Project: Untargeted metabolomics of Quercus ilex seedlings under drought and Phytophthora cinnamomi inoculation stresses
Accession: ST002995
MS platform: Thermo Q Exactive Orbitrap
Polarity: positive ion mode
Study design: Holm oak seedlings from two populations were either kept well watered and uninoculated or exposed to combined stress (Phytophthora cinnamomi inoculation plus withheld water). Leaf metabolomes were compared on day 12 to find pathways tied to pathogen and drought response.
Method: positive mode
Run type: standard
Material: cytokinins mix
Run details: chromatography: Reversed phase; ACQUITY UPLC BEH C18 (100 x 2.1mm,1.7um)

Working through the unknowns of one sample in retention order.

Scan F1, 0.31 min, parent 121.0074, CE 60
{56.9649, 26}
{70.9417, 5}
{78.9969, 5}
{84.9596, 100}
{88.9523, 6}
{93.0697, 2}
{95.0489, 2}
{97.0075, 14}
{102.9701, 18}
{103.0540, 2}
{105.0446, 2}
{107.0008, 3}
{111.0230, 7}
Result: Probably not a sample metabolite as such: calcium adduct ion, CaC4H5N2+. Estimated probability 0.91. The spectrum may be mixed.

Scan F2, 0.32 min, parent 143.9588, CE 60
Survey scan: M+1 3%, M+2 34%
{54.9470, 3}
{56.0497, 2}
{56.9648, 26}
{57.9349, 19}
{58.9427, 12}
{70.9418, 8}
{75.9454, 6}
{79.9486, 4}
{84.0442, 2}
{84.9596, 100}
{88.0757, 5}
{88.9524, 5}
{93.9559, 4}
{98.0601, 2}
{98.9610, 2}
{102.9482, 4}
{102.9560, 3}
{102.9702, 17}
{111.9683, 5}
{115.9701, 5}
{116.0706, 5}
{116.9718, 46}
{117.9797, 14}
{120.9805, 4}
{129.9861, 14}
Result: Likely inorganic or metal-containing ion. Estimated probability 0.80.

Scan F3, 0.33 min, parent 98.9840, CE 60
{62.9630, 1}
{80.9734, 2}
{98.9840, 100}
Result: Likely inorganic or metal-containing ion. A better scan would help confirm this. Estimated probability 0.78.

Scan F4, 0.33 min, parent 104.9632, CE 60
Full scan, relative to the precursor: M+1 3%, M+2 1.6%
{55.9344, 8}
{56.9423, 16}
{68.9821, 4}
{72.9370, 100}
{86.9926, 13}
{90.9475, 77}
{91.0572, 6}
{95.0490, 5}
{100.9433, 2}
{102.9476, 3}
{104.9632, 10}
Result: Likely inorganic or metal-containing ion. Estimated probability 0.80.

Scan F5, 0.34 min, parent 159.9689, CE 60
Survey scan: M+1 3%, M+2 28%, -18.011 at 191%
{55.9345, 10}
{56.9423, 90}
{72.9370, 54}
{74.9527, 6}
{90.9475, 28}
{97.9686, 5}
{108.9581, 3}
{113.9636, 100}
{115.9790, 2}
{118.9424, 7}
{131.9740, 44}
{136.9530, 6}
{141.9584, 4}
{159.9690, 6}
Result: Likely inorganic or metal-containing ion. Estimated probability 0.80.

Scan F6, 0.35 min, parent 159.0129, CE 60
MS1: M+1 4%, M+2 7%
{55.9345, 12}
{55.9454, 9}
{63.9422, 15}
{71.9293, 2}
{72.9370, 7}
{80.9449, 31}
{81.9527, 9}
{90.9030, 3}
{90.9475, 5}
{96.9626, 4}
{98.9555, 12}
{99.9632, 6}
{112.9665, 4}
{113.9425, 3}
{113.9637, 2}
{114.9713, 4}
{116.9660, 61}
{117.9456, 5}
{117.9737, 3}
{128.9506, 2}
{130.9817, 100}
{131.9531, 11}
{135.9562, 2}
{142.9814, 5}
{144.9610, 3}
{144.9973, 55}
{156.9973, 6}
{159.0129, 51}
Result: Likely inorganic or metal-containing ion. Estimated probability 0.80.

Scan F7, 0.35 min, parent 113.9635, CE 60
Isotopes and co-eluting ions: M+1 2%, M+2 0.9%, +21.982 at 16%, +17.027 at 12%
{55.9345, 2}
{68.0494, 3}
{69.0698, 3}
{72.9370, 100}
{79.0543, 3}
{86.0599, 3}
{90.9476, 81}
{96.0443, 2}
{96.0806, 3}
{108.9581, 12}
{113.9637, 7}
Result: Probably not a sample metabolite as such: iron adduct ion, FeC2H4NO+. Estimated probability 0.97.

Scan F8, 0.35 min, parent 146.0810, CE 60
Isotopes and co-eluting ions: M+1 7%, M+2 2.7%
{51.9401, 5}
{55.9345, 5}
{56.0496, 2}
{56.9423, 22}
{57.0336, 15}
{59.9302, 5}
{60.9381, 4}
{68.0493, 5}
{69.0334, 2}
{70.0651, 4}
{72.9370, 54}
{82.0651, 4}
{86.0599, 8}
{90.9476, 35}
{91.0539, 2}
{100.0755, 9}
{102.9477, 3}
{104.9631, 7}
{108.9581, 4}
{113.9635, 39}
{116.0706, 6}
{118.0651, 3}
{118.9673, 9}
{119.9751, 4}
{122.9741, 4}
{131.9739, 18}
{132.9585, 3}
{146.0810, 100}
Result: Neutral losses: CH2O to 116.0706, CH2O2 to 100.0755, C2H4O2 to 86.0599. Best ion formula, uncertain: C6H12NO3+. Much of the strong signal is not assigned to this ion.

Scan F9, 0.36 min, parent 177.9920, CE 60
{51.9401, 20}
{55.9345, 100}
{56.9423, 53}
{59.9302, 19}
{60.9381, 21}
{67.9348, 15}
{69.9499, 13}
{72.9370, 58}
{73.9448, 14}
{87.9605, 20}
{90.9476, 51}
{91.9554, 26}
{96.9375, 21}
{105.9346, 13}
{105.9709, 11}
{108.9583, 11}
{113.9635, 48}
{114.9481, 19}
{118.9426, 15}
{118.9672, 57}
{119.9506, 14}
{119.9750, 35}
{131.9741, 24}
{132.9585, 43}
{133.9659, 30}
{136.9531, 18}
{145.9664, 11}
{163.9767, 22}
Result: Likely inorganic or metal-containing ion. Estimated probability 0.80. The spectrum may be mixed.

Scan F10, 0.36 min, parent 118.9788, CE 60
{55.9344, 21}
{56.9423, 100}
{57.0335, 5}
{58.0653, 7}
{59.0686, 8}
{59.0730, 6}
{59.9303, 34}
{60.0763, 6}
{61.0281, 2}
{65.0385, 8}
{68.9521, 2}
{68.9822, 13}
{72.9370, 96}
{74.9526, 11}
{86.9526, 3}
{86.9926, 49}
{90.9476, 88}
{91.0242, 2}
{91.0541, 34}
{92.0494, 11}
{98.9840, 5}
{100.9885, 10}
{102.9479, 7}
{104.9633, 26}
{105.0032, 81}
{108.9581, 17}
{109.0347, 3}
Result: Neutral losses: C2H4 to 90.9476, C2H6O to 72.9370. The spectrum may be mixed.

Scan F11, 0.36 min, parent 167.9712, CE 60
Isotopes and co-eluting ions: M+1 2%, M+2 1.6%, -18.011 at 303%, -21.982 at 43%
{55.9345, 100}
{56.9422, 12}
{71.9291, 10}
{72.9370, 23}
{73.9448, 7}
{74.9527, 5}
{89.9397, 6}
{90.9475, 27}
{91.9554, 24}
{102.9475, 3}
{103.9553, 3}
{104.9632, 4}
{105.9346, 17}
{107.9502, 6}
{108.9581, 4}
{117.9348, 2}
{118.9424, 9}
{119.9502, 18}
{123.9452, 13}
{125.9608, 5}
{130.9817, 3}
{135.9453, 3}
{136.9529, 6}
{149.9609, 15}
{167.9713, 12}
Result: Likely inorganic or metal-containing ion. Estimated probability 0.80.

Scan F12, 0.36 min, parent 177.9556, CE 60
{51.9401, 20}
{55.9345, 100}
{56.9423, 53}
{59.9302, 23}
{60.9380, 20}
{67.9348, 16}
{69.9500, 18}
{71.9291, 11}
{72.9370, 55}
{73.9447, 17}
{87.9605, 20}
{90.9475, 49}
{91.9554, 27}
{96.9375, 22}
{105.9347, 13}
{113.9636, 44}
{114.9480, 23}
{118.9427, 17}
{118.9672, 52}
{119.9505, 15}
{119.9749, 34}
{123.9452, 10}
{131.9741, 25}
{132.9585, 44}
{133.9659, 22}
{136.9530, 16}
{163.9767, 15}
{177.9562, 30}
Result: Likely inorganic or metal-containing ion. Estimated probability 0.80. The spectrum may be mixed.

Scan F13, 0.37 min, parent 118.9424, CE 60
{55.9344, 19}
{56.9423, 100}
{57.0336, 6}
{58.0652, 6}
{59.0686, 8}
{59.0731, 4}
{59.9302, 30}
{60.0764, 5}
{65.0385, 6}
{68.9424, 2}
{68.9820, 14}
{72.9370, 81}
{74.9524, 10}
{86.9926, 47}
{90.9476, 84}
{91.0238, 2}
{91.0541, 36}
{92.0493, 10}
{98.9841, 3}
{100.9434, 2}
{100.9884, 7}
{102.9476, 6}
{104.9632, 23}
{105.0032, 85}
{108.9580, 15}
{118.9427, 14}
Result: Likely inorganic or metal-containing ion. Estimated probability 0.80. The spectrum may be mixed.

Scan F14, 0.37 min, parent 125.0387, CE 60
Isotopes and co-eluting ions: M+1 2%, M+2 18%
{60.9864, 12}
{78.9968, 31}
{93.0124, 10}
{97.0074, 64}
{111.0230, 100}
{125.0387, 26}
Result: Probably not a sample metabolite as such: aluminium adduct ion, AlC2H10O4+. Estimated probability 0.86.

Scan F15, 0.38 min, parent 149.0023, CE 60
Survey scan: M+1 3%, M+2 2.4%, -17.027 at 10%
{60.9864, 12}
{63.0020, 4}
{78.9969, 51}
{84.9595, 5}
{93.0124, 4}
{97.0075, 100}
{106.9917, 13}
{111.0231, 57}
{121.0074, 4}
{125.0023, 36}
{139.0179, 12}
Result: Probably not a sample metabolite as such: calcium adduct ion, CaC5H5N2O+. A better scan would help confirm this. Estimated probability 0.69.
